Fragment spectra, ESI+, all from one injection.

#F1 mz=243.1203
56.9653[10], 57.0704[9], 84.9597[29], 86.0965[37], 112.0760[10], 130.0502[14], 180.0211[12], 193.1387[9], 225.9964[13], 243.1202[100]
By mass alone: 112.0760 C6H10NO+, 86.0965 C5H12N+, 57.0704 C4H9+. Possible markers: 86.0965 (leucine or isoleucine immonium). No formula scored well. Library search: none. RT = 1.5 min

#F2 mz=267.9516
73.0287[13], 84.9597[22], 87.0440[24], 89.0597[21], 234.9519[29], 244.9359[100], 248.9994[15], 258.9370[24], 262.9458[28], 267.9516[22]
Likely inorganic or metal-containing ion. RT = 1.5 min

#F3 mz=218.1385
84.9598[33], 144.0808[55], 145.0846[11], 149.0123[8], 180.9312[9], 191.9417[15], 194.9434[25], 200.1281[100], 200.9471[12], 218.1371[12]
Ion formula probably C10H20NO4+. RT = 1.5 min

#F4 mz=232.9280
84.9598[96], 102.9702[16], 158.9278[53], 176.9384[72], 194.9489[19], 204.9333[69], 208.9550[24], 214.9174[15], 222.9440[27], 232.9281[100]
Likely inorganic or metal-containing ion. RT = 1.5 min

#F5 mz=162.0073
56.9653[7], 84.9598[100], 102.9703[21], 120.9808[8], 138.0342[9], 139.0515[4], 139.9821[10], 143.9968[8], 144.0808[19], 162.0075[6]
Likely metal adduct ion. RT = 1.6 min

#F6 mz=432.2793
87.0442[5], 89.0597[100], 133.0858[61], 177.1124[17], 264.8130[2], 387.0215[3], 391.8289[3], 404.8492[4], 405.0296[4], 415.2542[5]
Likely Nonaethylene glycol, OCCOCCOCCOCCOCCOCCOCCOCCOCCO (C18H38O10, [M+NH4]+). Class: Organooxygen compounds. RT = 1.5 min.
Peaks: m/z 87.0442 C4H7O2+; m/z 89.0597 C4H9O2+ from *CCOCCO; m/z 177.1124 C8H17O4+ from *CCOCCOCCOCCO; m/z 415.2542 C18H39O10+ (loss of NH3)
Structure candidates for C18H38O10 [M+NH4]+, most likely first: 87% Nonaethylene glycol, OCCOCCOCCOCCOCCOCCOCCOCCOCCO; 13% something else

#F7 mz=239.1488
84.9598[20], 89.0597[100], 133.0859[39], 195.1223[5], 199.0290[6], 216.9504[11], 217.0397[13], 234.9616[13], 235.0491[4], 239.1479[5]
Likely pentaethylene glycol, OCCOCCOCCOCCOCCO (C10H22O6, [M+H]+). Class: Organooxygen compounds. RT = 1.5 min.
Peaks: m/z 89.0597 C4H9O2+ from *CCOCCO; m/z 195.1223 C8H19O5+ (loss of C2H4O); m/z 239.1479 C10H23O6+ (precursor)
Structure candidates for C10H22O6 [M+H]+, most likely first: 85% pentaethylene glycol, OCCOCCOCCOCCOCCO; 15% something else

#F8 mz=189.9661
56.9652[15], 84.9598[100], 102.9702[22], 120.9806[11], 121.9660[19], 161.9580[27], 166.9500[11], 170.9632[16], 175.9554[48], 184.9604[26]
Likely inorganic or metal-containing ion. RT = 1.6 min

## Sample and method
Sample origin: Homo sapiens
Instrument: Q Exactive
Study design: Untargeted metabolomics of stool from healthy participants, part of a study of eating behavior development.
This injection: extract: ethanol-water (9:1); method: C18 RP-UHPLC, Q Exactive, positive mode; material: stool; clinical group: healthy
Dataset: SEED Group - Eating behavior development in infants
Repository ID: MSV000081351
